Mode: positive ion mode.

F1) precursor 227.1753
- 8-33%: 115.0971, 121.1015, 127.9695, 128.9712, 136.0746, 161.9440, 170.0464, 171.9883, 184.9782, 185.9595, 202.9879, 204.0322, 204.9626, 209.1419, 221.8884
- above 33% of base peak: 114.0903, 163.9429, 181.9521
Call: Best ion formula, uncertain: C12H23N2O2+. Some main peaks are unassigned, so the spectrum may be mixed. Eluted at 68 s.

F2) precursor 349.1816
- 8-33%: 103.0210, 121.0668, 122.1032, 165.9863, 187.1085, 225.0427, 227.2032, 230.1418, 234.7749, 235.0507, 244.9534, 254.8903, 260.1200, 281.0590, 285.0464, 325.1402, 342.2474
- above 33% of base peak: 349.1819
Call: Best ion formula, uncertain: C14H30NaO8+. This ion alone may not settle the call. Some main peaks are unassigned, so the spectrum may be mixed. Eluted at 75 s.

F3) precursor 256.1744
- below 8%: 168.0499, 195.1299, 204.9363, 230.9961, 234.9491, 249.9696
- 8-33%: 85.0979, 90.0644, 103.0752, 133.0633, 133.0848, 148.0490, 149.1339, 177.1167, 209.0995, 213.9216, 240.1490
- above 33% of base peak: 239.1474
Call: Best ion formula, uncertain: C10H26NO6+. A better scan would help confirm this. Confidence 0.72. Eluted at 93 s.
Possible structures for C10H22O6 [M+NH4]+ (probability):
pentaethylene glycol, OCCOCCOCCOCCOCCO: 14%
none of these: 86%
Peak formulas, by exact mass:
239.1474 C10H23O6+
133.0848 C6H13O3+
133.0633 C9H9O+
103.0752 C5H11O2+

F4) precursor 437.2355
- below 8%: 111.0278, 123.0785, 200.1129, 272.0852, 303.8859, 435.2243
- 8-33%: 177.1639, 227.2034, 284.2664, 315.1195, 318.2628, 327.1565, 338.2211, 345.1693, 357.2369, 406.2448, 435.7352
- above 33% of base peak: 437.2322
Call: The ion is C18H38NaO10+. This ion alone may not settle the call. Eluted at 127 s.

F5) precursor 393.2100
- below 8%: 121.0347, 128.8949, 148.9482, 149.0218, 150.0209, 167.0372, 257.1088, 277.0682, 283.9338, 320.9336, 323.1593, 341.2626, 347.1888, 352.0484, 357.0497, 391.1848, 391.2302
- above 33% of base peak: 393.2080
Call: Best ion formula, uncertain: C16H34NaO9+. This ion alone may not settle the call. Eluted at 130 s.

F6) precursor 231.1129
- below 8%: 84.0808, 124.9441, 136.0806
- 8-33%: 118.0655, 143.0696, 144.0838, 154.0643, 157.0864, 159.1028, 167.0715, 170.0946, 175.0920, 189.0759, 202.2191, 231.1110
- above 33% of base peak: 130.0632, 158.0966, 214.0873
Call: Ion C13H15N2O2+, likely [M+H]+ of C13H14N2O2; structure open. Eluted at 131 s.

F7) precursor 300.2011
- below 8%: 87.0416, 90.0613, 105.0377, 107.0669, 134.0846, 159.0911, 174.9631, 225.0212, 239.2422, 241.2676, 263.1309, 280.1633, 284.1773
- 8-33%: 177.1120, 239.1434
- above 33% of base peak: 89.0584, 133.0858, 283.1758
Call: Best ion formula, uncertain: C12H30NO7+. A better scan would help confirm this. Eluted at 135 s.

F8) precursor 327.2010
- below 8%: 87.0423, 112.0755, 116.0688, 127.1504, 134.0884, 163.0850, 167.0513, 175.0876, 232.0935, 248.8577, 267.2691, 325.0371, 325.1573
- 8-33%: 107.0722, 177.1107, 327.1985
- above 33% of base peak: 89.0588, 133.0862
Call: Best ion formula, uncertain: C14H31O8+. A better scan would help confirm this. Eluted at 140 s.

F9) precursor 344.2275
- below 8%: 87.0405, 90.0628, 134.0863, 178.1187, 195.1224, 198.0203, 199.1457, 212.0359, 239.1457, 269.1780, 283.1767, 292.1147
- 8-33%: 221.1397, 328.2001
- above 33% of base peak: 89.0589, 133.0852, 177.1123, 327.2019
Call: The ion is C14H34NO8+. A better scan would help confirm this. Eluted at 141 s.

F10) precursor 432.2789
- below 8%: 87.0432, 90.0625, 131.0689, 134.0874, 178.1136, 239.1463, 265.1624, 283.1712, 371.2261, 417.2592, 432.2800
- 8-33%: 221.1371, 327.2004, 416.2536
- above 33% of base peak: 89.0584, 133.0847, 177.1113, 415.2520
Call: Likely Nonaethylene glycol, OCCOCCOCCOCCOCCOCCOCCOCCOCCO (C18H38O10, [M+NH4]+). Likely class: Organooxygen compounds. Confidence 0.86. Eluted at 149 s.
Possible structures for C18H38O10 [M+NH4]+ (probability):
Nonaethylene glycol, OCCOCCOCCOCCOCCOCCOCCOCCOCCO: 86%
none of these: 14%
Peak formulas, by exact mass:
432.2800 C18H42NO10+ (precursor)
415.2520 C18H39O10+
371.2261 C16H35O9+ (piece *OCCOCCOCCOCCOCCOCCOCCOCCO)
327.2004 C14H31O8+ (piece *OCCOCCOCCOCCOCCOCCOCCO)
221.1371 C10H21O5+ (piece *CCOCCOCCOCCOCCO)
177.1113 C8H17O4+ (piece *CCOCCOCCOCCO)
133.0847 C6H13O3+ (piece *CCOCCOCCO)
89.0584 C4H9O2+ (piece *CCOCCO)

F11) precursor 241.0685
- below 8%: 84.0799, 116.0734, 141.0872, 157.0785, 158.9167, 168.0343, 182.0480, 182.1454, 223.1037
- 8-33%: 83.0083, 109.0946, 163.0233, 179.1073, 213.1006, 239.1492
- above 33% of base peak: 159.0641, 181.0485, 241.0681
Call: Tentatively triacetin, CC(=O)OCC(COC(C)=O)OC(C)=O or a related isomer (C9H14O6, [M+Na]+). Confidence 0.60. Eluted at 158 s.
Possible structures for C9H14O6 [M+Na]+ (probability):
triacetin, CC(=O)OCC(COC(C)=O)OC(C)=O: 39%
none of these: 61%
Peak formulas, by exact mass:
241.0681 C9H14NaO6+ (precursor)
181.0485 C9H9O4+
163.0233 C5H7O6+
159.0641 C7H11O4+
141.0872 C6H14NaO2+

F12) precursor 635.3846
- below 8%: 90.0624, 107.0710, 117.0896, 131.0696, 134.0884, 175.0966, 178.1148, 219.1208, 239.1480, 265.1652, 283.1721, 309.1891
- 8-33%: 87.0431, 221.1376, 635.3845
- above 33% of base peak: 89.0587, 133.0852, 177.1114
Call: Likely HO-PEG14-OH, OCCOCCOCCOCCOCCOCCOCCOCCOCCOCCOCCOCCOCCOCCO (C28H58O15, [M+H]+). Confidence 0.81. Eluted at 159 s.
Possible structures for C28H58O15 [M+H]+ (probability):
HO-PEG14-OH, OCCOCCOCCOCCOCCOCCOCCOCCOCCOCCOCCOCCOCCOCCO: 81%
none of these: 19%
Peak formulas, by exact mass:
635.3845 C28H59O15+ (precursor)
221.1376 C10H21O5+ (piece *CCOCCOCCOCCOCCO)
177.1114 C8H17O4+ (piece *CCOCCOCCOCCO)
133.0852 C6H13O3+ (piece *CCOCCOCCO)
131.0696 C6H11O3+
89.0587 C4H9O2+ (piece *CCOCCO)
87.0431 C4H7O2+

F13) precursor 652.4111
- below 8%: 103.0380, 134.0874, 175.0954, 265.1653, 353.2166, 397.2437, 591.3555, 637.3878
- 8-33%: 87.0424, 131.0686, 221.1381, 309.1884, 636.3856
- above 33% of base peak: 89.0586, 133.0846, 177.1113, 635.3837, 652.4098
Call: Likely HO-PEG14-OH, OCCOCCOCCOCCOCCOCCOCCOCCOCCOCCOCCOCCOCCOCCO (C28H58O15, [M+NH4]+). Confidence 0.85. Eluted at 160 s.
Possible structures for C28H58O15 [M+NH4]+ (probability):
HO-PEG14-OH, OCCOCCOCCOCCOCCOCCOCCOCCOCCOCCOCCOCCOCCOCCO: 85%
none of these: 15%
Peak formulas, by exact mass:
652.4098 C28H62NO15+ (precursor)
635.3837 C28H59O15+
591.3555 C26H55O14+ (piece *OCCOCCOCCOCCOCCOCCOCCOCCOCCOCCOCCOCCOCCO)
309.1884 C14H29O7+ (piece *CCOCCOCCOCCOCCOCCOCCO)
221.1381 C10H21O5+ (piece *CCOCCOCCOCCOCCO)
177.1113 C8H17O4+ (piece *CCOCCOCCOCCO)
175.0954 C8H15O4+
133.0846 C6H13O3+ (piece *CCOCCOCCO)
131.0686 C6H11O3+
103.0380 C4H7O3+
89.0586 C4H9O2+ (piece *CCOCCO)

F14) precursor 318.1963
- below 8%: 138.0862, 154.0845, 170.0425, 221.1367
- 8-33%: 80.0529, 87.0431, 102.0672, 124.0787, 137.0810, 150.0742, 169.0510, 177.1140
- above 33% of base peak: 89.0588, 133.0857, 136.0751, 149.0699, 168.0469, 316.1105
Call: By mass alone: 89.0588 C4H9O2+, 87.0431 C4H7O2+. Possible markers: 89.0588 (polyethylene glycol unit). Eluted at 160 s.

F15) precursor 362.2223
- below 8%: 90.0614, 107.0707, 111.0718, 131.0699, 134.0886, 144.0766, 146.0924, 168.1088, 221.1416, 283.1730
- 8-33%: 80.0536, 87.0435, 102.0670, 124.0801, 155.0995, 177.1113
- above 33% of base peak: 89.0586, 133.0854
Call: By mass alone: 133.0854 C6H13O3+, 89.0586 C4H9O2+, 87.0435 C4H7O2+. Possible markers: 133.0854 (polyethylene glycol unit), 89.0586 (polyethylene glycol unit). Eluted at 162 s.

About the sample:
Source: Homo sapiens
MS platform: maXis
Study design: Fecal swab extracts from citizen-science participants were profiled by untargeted LC-MS/MS. The design compares people who reported no antibiotic use in the past year with those who used antibiotics recently.
Material: feces (swab extract)
Extract: 90% ethanol
Method: RP C18 LC-MS/MS positive, maXis qTOF
Title: AMG 500 antibiotics 09222016
